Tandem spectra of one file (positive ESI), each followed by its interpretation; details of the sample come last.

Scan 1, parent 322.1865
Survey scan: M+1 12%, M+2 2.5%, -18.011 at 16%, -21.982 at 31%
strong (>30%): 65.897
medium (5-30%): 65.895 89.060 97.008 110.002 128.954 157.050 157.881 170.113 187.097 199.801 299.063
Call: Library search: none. Formula: undetermined. Low-mass fragments fit 89.060 C4H9O2+. Retention 431 s. Collision energy 27.5.

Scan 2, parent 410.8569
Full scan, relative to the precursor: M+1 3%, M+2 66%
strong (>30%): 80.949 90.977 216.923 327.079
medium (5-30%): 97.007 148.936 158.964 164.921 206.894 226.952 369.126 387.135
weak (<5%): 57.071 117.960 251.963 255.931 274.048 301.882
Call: Likely inorganic or metal-containing ion. Confidence 0.80. Retention 431 s. Collision energy 27.5.

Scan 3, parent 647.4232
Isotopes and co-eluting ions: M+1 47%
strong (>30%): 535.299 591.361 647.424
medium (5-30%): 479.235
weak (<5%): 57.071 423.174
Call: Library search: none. Tentative formulas, best first: C31H59N4O10+, score 0.16. Precursor loses C4H8 to 591.361. Retention 433 s. Collision energy 27.5.

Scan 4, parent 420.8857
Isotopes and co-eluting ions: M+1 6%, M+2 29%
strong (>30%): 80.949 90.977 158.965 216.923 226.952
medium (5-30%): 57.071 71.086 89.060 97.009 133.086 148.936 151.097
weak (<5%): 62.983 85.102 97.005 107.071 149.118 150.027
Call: Likely inorganic or metal-containing ion. Confidence 0.80. Retention 435 s. Collision energy 27.5.

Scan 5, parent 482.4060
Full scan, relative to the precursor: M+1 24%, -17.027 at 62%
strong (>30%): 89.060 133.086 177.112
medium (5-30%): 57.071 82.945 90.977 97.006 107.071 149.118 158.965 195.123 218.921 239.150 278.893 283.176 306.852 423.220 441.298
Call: Ion C25H56NO7+, likely [M+NH4]+ of C25H52O7; structure open. Likely class: Organooxygen compounds. Confidence 0.88. Retention 437 s. Collision energy 27.5.
Peak assignments: 57.071: C4H9+; 107.071: C4H11O3+; 149.118: C7H17O3+; 195.123: C8H19O5+; 239.150: C10H23O6+; 283.176: C12H27O7+
Chance of each structure for C25H52O7 [M+NH4]+: CCCCCCCCCCCCCOCCOCCOCCOCCOCCOCCO, p=0.27; CCCCCCCCCCCC(C)OCCOCCOCCOCCOCCOCCO (in silico), p=0.08; something else, p=0.65

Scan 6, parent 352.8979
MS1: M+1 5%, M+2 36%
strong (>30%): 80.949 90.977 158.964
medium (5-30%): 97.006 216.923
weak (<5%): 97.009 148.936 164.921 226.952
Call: Likely inorganic or metal-containing ion. Confidence 0.80. Retention 438 s. Collision energy 27.5.

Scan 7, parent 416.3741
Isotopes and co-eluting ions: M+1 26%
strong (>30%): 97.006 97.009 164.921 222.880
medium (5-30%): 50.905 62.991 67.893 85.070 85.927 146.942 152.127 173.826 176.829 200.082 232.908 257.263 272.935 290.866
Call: Best ion formula, uncertain: C24H50NO4+. A better scan would help confirm this. Some main peaks are unassigned, so the spectrum may be mixed. Retention 438 s. Collision energy 27.5.

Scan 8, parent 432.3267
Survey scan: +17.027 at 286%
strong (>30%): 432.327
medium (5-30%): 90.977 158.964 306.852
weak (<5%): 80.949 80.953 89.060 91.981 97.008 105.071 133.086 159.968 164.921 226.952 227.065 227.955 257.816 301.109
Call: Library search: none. Formula: undetermined. Low-mass fragments fit 133.086 C6H13O3+, 89.060 C4H9O2+. Retention 439 s. Collision energy 27.5.

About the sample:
Organism or sample type: Homo sapiens
Acquired on: Thermo Q Exactive Orbitrap
Sample: material: Adipocyte spheroids; strain: TERT-hWA; extract: hexane phase; method: hexane phase; reversed phase C18; positive mode; treatment: adipogenic differentiation cocktail; time: day 0
Project: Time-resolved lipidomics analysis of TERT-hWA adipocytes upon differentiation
